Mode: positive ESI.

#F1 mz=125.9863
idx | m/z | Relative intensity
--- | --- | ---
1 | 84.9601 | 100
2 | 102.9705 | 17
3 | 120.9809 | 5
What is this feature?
Likely calcium adduct ion: CaC3H4NO2+. Retention 2.3 min.

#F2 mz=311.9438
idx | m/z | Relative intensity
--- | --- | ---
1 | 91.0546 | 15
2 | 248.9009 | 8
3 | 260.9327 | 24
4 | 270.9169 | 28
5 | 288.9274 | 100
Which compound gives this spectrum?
Likely inorganic or metal-containing ion. Retention 2.1 min.

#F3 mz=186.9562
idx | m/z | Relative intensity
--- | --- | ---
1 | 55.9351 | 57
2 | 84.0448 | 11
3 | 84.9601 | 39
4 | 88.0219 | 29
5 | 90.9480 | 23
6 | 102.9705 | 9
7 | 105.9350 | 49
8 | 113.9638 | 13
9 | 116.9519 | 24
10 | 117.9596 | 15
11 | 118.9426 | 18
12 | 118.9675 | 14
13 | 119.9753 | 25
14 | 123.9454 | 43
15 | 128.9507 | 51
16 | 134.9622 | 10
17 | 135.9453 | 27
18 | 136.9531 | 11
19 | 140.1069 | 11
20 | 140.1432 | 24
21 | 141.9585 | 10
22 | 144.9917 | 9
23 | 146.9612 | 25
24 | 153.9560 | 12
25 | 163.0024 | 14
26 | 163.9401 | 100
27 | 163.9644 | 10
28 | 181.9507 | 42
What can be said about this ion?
Likely inorganic or metal-containing ion. Retention 2.3 min.

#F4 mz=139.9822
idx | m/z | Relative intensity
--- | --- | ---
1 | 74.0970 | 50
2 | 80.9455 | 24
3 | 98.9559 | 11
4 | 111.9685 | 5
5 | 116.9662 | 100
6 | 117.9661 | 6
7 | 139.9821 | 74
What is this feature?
Likely inorganic or metal-containing ion. This scan alone may not settle the call. Retention 2.1 min.

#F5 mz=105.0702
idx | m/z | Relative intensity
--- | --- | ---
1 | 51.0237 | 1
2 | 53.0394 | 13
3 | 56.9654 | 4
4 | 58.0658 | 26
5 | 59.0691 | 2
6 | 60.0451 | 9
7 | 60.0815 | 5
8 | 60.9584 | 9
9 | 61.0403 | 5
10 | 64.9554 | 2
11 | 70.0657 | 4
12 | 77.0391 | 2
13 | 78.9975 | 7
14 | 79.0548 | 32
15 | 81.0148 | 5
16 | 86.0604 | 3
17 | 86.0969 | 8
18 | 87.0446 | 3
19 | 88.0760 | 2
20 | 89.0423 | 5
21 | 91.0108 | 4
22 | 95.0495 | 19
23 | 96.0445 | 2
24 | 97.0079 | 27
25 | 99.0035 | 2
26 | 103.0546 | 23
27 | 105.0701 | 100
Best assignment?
By mass alone: 103.0546 C8H7+, 79.0548 C6H7+, 53.0394 C4H5+. Retention 2.1 min.

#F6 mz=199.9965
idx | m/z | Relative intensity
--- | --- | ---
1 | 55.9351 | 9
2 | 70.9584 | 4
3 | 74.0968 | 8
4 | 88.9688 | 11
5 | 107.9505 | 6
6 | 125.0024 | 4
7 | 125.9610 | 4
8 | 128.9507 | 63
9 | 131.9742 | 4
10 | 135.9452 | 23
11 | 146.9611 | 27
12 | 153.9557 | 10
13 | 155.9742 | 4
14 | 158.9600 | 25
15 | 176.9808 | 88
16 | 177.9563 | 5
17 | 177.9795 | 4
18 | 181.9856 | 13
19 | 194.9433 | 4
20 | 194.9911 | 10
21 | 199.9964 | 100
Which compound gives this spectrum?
Likely inorganic or metal-containing ion. Retention 2.3 min.

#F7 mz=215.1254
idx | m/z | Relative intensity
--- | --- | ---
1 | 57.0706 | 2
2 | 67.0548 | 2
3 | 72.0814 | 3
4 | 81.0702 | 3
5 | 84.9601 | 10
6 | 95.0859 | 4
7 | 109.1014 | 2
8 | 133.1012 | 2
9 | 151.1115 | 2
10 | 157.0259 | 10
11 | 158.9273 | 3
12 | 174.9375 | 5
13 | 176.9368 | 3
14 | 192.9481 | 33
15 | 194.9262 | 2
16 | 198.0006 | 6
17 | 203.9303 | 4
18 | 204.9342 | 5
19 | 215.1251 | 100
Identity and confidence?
Ion formula probably C9H20NaO4+. Another ion of the same compound would help confirm this. Retention 2.0 min.

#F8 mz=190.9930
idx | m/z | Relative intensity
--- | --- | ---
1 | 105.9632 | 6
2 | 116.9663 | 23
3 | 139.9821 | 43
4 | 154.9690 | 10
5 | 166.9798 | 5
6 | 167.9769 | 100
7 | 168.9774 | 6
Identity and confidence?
Likely inorganic or metal-containing ion. Retention 2.1 min.

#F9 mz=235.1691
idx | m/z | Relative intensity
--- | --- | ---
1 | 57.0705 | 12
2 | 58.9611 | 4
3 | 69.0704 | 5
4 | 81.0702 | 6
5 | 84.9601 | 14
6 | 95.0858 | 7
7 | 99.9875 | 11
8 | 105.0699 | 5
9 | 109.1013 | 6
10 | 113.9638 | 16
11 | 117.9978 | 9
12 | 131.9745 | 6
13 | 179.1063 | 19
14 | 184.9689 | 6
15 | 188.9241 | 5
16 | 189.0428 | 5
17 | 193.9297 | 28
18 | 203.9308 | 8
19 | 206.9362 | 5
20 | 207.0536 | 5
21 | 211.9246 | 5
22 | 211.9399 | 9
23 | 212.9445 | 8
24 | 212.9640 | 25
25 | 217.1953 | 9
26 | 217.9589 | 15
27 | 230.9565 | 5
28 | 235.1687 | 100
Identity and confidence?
Likely formula C15H22O2 ([M+H]+, ion C15H23O2+). Retention 2.0 min.

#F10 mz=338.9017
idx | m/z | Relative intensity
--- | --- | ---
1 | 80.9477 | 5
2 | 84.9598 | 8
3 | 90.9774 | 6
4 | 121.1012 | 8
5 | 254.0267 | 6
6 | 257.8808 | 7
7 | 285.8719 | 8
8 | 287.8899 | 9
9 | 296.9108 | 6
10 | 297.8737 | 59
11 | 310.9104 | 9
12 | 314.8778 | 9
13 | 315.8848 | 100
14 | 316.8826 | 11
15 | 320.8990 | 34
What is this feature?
Likely inorganic or metal-containing ion. Retention 2.3 min.

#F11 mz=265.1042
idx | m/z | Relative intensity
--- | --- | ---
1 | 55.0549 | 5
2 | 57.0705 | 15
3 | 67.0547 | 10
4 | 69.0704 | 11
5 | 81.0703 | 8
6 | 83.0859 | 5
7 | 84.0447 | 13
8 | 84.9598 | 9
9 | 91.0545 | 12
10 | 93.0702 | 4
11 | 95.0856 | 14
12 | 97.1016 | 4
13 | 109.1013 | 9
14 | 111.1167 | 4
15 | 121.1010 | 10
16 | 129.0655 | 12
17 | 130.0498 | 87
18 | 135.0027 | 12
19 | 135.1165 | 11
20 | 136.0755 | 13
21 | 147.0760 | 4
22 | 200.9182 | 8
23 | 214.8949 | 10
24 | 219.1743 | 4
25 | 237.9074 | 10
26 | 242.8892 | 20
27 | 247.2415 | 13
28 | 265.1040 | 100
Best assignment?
Composition C12H18NaO5+; not identified further. Another ion of the same compound would help confirm this. Retention 2.1 min.

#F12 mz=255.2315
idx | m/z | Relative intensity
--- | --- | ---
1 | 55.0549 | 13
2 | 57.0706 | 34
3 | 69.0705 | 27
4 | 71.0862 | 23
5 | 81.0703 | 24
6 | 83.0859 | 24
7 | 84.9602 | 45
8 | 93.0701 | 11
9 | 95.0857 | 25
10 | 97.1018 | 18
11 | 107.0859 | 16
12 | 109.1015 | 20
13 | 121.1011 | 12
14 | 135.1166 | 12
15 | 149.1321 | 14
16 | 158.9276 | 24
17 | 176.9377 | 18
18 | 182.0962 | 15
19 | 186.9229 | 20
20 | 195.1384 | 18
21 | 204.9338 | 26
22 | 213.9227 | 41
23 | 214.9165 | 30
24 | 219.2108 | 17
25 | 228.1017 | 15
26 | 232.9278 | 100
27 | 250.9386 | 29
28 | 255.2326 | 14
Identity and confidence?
Composition C16H31O2+; not identified further. Some main peaks are unassigned, so the spectrum may be mixed. Retention 2.2 min.

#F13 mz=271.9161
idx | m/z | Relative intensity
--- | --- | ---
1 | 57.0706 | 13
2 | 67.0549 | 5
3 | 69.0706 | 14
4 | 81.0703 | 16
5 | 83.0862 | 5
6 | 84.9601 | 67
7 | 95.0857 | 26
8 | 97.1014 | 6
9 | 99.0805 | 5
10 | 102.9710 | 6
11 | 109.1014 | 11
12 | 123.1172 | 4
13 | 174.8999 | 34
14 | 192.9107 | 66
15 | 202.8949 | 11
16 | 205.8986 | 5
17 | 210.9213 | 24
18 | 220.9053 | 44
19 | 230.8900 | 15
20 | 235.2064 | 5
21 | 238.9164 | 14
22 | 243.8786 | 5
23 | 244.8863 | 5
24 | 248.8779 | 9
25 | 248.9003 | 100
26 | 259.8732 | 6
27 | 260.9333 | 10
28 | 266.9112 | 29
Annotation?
Likely inorganic or metal-containing ion. Retention 2.1 min.

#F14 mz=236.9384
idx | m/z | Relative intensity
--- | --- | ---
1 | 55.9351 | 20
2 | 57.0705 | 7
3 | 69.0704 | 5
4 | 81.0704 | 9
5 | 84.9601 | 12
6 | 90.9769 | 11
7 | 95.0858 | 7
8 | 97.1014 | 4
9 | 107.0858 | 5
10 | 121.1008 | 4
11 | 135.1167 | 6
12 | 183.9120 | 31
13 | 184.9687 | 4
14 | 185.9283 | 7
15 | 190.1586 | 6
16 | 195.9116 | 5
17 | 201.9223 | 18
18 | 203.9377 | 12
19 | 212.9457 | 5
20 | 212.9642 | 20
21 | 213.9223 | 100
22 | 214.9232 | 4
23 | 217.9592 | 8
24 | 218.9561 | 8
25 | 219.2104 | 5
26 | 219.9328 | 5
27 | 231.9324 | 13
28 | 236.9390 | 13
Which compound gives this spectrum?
Likely inorganic or metal-containing ion. Retention 2.1 min.

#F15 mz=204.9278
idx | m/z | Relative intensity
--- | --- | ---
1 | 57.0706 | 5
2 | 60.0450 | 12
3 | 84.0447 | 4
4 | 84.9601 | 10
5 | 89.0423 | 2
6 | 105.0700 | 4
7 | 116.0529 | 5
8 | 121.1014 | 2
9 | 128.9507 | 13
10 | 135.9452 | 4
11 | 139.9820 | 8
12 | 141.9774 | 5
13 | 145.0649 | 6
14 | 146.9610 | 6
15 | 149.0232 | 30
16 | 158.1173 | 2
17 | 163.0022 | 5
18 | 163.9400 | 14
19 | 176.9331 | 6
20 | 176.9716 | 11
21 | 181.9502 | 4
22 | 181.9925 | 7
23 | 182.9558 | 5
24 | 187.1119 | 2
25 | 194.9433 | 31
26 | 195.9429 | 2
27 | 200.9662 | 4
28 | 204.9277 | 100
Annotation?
Losses from the precursor: CO to 176.9331. Retention 2.1 min.

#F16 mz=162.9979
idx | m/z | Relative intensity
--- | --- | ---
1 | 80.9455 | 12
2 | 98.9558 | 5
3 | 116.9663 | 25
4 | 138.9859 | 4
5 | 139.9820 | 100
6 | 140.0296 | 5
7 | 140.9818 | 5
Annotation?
Likely inorganic or metal-containing ion. Retention 2.2 min.

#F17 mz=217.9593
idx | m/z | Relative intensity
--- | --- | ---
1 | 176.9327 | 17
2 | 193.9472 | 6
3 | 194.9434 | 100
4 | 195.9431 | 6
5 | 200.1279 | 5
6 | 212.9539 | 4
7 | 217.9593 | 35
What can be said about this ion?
Likely inorganic or metal-containing ion. Retention 2.0 min.

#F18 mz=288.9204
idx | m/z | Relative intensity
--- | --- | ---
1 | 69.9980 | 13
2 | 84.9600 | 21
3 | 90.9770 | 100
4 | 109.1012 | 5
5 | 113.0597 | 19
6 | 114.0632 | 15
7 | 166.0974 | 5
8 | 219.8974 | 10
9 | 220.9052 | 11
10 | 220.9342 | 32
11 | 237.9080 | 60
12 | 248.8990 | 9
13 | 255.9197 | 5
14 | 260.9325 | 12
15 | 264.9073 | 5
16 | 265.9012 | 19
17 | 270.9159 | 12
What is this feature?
Likely inorganic or metal-containing ion. Retention 2.2 min.

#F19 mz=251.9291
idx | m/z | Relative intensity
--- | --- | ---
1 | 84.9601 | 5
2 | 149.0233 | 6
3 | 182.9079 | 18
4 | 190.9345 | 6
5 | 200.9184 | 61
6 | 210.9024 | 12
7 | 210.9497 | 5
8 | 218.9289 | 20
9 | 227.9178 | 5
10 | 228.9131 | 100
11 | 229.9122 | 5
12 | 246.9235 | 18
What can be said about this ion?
Likely inorganic or metal-containing ion. Retention 2.2 min.

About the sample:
MS platform: Q Exactive
Method: C18 positive ESI Q Exactive Plus
Run type: standard
Study: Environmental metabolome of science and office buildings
